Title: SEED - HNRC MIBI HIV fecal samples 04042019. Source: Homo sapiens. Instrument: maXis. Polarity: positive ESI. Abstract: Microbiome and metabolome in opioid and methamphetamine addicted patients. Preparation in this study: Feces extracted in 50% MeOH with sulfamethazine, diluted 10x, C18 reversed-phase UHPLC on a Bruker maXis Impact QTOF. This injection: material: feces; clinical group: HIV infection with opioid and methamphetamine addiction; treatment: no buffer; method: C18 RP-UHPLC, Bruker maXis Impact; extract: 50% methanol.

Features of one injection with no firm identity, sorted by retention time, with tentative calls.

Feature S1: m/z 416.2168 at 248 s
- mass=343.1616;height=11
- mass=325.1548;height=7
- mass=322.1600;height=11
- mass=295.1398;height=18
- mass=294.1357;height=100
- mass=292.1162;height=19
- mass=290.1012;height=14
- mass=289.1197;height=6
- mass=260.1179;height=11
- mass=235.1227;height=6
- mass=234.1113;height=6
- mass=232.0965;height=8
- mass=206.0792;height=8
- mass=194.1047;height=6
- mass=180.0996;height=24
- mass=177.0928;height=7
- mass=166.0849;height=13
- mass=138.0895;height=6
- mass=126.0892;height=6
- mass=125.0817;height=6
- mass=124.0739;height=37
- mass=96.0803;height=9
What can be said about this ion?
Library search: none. Tentative formulas, best first: C22H30N3O5+, score 0.41. By mass alone: 96.0803 C6H10N+.

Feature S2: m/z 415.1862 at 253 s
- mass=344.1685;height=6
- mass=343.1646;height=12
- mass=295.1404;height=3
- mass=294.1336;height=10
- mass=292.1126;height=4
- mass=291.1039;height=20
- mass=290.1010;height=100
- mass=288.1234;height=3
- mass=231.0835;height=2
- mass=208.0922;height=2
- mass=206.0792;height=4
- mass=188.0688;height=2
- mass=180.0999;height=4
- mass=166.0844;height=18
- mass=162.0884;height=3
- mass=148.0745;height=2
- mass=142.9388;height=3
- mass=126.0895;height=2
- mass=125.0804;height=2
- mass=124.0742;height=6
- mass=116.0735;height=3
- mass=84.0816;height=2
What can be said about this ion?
Best ion formula, uncertain: C22H27N2O6+. Estimated probability 0.87.
Assigned peaks: 124.0742: C7H10NO+ | 166.0844: C9H12NO2+ | 206.0792: C11H12NO3+ | 290.1010: C15H16NO5+ (C7H11NO lost) | 294.1336: C18H18N2O2+• | 343.1646: C19H23N2O4+ (C3H4O2 lost)

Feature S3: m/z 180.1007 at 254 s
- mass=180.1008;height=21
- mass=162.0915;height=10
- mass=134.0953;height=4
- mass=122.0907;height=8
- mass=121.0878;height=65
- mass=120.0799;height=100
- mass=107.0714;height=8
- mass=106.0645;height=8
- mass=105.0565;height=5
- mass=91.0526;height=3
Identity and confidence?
Ion C10H14NO2+, likely [M+H]+ of C10H13NO2; structure open. Likely class: Pyridines and derivatives. Estimated probability 0.81.
Assigned peaks: 106.0645: C7H8N+ (C3H6O2 lost) | 120.0799: C8H10N+ (C2H4O2 lost) | 121.0878: C8H11N+• | 134.0953: C9H12N+ (CH2O2 lost) | 180.1008: C10H14NO2+ precursor

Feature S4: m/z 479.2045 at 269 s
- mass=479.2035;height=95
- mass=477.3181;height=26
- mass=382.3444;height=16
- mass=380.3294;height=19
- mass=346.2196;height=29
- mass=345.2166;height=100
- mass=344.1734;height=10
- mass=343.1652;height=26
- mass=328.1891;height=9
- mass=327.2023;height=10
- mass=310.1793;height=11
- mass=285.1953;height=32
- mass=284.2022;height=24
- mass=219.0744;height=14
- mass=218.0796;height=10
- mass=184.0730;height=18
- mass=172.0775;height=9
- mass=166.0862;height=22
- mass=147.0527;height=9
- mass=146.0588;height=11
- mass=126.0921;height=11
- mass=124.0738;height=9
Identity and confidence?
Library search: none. No confident formula.

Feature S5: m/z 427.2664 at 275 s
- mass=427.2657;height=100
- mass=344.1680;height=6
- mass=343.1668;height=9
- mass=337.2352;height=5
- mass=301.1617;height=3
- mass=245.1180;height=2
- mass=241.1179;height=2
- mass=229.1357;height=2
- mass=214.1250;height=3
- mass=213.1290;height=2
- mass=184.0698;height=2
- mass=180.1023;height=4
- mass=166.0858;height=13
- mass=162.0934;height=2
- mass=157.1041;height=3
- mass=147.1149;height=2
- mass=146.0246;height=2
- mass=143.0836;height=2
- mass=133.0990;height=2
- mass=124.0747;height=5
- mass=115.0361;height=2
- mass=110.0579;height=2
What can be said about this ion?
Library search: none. No confident formula. By mass alone: 166.0858 C9H12NO2+, 147.1149 C11H15+, 143.0836 C11H11+.

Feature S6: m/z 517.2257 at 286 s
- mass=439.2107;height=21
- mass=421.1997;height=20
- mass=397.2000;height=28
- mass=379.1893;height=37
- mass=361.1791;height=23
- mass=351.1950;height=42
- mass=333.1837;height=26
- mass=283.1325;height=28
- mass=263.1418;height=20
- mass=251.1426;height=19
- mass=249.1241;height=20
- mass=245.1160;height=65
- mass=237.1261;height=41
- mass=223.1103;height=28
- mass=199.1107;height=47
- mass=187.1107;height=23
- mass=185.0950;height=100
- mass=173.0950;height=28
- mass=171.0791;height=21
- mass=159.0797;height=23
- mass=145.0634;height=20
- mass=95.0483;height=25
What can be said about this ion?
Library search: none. No confident formula.

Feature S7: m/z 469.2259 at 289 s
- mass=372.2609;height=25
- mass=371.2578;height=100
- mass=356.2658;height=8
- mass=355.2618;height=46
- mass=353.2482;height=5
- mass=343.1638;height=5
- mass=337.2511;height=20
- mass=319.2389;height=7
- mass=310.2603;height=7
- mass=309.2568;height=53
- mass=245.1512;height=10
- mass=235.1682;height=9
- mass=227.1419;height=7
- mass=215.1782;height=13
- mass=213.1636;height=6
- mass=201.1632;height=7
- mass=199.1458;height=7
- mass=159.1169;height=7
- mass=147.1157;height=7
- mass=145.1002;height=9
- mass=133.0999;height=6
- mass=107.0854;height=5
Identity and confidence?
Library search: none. No confident formula. By mass alone: 147.1157 C11H15+, 145.1002 C11H13+, 133.0999 C10H13+, 107.0854 C8H11+.

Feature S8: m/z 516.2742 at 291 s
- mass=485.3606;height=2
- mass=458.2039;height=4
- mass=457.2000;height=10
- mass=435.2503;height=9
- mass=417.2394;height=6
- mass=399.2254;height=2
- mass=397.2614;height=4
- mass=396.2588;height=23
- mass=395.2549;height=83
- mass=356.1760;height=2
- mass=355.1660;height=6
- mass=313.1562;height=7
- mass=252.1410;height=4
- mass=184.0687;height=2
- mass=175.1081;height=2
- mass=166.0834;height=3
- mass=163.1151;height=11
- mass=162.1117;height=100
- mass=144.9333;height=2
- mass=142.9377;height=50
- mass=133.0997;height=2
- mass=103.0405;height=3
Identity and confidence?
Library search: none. No confident formula. Losses from the precursor: C3H9N to 457.2000. By mass alone: 162.1117 C7H16NO3+.
